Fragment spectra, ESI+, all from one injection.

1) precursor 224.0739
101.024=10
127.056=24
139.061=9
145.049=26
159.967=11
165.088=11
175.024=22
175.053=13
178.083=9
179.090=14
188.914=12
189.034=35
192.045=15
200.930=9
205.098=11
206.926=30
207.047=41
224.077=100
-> Losses from the precursor: NH3 to 207.047. Observed at 29 s.

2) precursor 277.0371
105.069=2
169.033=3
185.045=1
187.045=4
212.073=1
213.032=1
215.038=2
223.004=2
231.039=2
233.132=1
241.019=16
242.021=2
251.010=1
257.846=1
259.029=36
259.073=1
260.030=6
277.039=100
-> Formula candidates: C10H15O5P2+ (score 0.09, explains 67%). Observed at 30 s.

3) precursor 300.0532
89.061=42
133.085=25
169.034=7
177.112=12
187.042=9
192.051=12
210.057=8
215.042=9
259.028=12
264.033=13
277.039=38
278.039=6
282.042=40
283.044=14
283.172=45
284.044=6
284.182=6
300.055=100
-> Losses from the precursor: H2O to 282.042, 2 H2O to 264.033. Small ions: 89.061 C4H9O2+. Observed at 30 s.

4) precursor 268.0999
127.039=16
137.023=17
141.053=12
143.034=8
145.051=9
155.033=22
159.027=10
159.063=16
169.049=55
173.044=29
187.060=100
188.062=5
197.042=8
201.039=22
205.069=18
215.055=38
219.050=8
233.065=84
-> Tentative composition C9H18NO8+. Another ion of the same compound would help confirm this. Estimated probability 0.89. Observed at 31 s.
Peak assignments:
127.039: C6H7O3+ (C3H11NO5 lost)
137.023: C7H5O3+ (C2H13NO5 lost)
141.053: C7H9O3+ (C2H9NO5 lost)
143.034: C6H7O4+ (C3H11NO4 lost)
145.051: C6H9O4+ (C3H9NO4 lost)
155.033: C7H7O4+ (C2H11NO4 lost)
159.027: C6H7O5+ (C3H11NO3 lost)
159.063: C7H11O4+ (C2H7NO4 lost)
169.049: C8H9O4+ (CH9NO4 lost)
173.044: C7H9O5+ (C2H9NO3 lost)
187.060: C8H11O5+ (CH7NO3 lost)
197.042: C9H9O5+ (H9NO3 lost)
201.039: C8H9O6+ (CH9NO2 lost)
205.069: C8H13O6+ (CH5NO2 lost)
215.055: C9H11O6+ (2 H2O + NH3 lost)
219.050: C8H11O7+ (CH7NO lost)
233.065: C9H13O7+ (H2O + NH3 lost)

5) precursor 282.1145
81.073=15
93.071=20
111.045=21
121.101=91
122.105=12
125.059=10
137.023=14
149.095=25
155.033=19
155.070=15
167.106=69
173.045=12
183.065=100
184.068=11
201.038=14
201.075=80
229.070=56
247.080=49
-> Small ions: 93.071 C7H9+. Observed at 32 s.

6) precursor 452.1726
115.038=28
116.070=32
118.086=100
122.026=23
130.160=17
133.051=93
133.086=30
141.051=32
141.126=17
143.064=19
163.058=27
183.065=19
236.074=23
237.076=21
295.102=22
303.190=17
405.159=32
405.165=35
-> Tentative composition C18H30NO12+. Estimated probability 0.58. Observed at 32 s.
Peak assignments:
115.038: C5H7O3+
133.051: C5H9O4+
133.086: C6H13O3+
141.126: C9H17O+
163.058: C6H11O5+
183.065: C9H11O4+
236.074: C8H14NO7+
237.076: C12H13O5+
295.102: C11H19O9+ (C7H11NO3 lost)

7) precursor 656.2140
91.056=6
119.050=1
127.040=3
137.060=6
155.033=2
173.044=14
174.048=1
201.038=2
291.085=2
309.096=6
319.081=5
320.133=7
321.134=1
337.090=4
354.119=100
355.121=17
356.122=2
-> Formula candidates: C36H34NO11+ (score 0.18, explains 94%); C29H38NO16+ (score 0.15, explains 94%); C31H39NNaO11S+ (score 0.08, explains 100%). Observed at 33 s.

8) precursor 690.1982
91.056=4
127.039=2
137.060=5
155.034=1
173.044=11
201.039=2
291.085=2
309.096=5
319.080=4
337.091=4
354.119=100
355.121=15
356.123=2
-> Formula candidates: C32H36NO16+ (score 0.10, explains 100%). Observed at 33 s.

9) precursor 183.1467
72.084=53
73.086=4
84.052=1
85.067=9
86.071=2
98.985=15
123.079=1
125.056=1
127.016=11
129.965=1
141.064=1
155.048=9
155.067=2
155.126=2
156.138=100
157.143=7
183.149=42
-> Likely formula C10H18N2O ([M+H]+, ion C10H19N2O+). This scan alone may not settle the call. Estimated probability 0.92. Observed at 46 s.
Peak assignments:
85.067: C5H9O+ (C5H10N2 lost)
156.138: C9H18NO+ (HCN lost)
183.149: C10H19N2O+ precursor

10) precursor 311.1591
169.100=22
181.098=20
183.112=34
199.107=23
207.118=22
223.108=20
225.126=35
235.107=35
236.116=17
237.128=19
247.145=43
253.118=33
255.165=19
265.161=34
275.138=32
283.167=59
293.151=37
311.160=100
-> Losses from the precursor: H2O to 293.151, 2 H2O to 275.138, CH2O2 + H2O to 247.145. Observed at 60 s.

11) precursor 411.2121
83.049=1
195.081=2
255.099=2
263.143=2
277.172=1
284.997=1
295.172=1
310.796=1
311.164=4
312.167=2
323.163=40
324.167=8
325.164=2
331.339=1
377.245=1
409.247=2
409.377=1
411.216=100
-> Unassigned. Observed at 62 s.

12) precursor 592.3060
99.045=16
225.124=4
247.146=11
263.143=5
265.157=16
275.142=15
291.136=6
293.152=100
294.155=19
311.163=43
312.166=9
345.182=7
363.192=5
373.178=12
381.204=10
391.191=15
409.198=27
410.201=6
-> Tentative composition C31H46NO10+. Estimated probability 0.59. Observed at 77 s.
Peak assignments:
99.045: C5H7O2+
225.124: C16H17O+
247.146: C19H19+
263.143: C19H19O+
265.157: C19H21O+
275.142: C20H19O+
291.136: C20H19O2+
293.152: C20H21O2+
311.163: C20H23O3+
381.204: C24H29O4+

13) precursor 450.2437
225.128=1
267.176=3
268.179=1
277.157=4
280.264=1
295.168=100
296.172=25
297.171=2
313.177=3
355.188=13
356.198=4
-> Formula candidates: C22H37NNaO7+ (score 0.15, explains 100%). Observed at 79 s.

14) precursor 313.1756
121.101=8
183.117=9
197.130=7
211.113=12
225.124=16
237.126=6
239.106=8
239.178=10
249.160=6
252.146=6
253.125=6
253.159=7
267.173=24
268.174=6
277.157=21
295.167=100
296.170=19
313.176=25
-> Probably not a sample metabolite as such: calcium adduct ion, CaC15H31NOS+. Estimated probability 0.58. Observed at 82 s.

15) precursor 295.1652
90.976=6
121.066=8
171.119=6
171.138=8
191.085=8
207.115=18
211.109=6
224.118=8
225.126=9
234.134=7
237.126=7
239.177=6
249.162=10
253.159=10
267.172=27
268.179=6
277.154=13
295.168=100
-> Losses from the precursor: H2O to 277.154, CO to 267.172, CH2O2 to 249.162. Formula candidates: C13H28O5P+ (score 0.61, explains 75%). Top candidate: [M+H]+ of C13H27O5P. If C13H28O5P+: assigned ions: 277.154 C13H26O4P+, 267.172 C12H28O4P+, 253.159 C11H26O4P+, 249.162 C12H26O3P+, 239.177 C11H28O3P+, 237.126 C10H22O4P+, 225.126 C9H22O4P+, 211.109 C8H20O4P+, 207.115 C9H20O3P+, 191.085 C8H16O3P+, 171.138 C10H19O2+, 121.066 C8H9O+. Observed at 84 s.

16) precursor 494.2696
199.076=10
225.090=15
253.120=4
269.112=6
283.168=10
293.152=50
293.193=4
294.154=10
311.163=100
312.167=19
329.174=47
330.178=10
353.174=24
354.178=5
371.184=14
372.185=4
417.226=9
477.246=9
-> Formula candidates: C25H40N3O5S+ (score 0.17, explains 100%). Observed at 85 s.

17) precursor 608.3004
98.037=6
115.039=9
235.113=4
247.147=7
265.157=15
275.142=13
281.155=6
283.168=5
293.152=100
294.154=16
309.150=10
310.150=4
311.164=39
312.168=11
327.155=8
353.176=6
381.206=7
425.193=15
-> Formula candidates: C31H47NO9P+ (score 0.17, explains 100%). Observed at 94 s.

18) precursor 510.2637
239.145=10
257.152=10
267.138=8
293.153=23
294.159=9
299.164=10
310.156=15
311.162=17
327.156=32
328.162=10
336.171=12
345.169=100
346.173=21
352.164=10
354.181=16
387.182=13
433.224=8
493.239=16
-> Tentative composition C26H40NO9+. This scan alone may not settle the call. Observed at 98 s.

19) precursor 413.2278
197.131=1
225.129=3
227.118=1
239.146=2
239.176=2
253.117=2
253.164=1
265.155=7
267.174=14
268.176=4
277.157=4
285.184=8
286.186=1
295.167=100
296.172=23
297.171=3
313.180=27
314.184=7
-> Unassigned. Observed at 99 s.

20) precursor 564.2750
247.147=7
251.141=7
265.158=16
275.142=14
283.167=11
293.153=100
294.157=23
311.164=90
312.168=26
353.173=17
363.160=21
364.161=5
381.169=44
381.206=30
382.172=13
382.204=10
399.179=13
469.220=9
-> Formula candidates: C36H38NO5+ (score 0.20, explains 95%). Observed at 102 s.

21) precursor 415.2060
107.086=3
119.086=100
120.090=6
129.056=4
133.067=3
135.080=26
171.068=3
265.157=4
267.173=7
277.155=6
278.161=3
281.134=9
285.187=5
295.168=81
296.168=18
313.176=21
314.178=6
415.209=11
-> Tentative composition C22H32NaO6+. Estimated probability 0.68. Observed at 105 s.
Peak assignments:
119.086: C9H11+
135.080: C9H11O+
281.134: C13H22NaO5+ (C9H10O lost)
285.187: C19H25O2+ (C3H7NaO4 lost)
415.209: C22H32NaO6+ precursor

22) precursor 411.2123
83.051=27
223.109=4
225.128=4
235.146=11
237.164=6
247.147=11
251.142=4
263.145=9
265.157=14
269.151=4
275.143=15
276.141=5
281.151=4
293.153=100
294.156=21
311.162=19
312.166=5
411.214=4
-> Losses from the precursor: C6H10O4 to 265.157. Small ions: 83.051 C5H7O+. Observed at 121 s.

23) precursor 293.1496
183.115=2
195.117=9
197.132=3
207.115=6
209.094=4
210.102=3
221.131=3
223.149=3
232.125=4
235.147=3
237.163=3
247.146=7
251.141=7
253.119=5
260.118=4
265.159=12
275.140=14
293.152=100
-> Losses from the precursor: H2O to 275.140, C2H2O to 251.141. Formula candidates: C18H22NaO2+ (score 0.10, explains 100%). Observed at 121 s.

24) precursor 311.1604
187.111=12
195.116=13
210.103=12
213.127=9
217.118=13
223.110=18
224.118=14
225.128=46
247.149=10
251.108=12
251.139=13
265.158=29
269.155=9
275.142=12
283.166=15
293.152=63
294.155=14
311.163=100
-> Tentative composition C20H23O3+. May be an in-source fragment. Estimated probability 0.68. Observed at 124 s.
Peak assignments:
187.111: C13H15O+ (C7H8O2 lost)
195.116: C15H15+ (C5H8O3 lost)
213.127: C15H17O+ (C5H6O2 lost)
223.110: C16H15O+ (C4H8O2 lost)
225.128: C16H17O+ (C4H6O2 lost)
247.149: C19H19+ (CH2O2 + H2O lost)
251.108: C17H15O2+ (C3H8O lost)
265.158: C19H21O+ (CH2O2 lost)
269.155: C18H21O2+ (C2H2O lost)
275.142: C20H19O+ (2 H2O lost)
283.166: C19H23O2+ (CO lost)
293.152: C20H21O2+ (H2O lost)
311.163: C20H23O3+ precursor

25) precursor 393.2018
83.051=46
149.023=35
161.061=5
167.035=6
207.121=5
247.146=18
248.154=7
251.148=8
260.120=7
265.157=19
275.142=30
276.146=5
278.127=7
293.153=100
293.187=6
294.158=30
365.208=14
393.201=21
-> Losses from the precursor: CO to 365.208, C6H10O4 to 247.146. Small ions: 83.051 C5H7O+. Observed at 125 s.

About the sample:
Source given for the study: eudicotyledons
MS platform: Maxis II q-TOF
Preparation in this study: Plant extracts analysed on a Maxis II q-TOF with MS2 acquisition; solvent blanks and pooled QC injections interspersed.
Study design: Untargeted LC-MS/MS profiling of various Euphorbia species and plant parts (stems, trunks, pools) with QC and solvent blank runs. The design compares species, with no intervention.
Study: Various plant parts
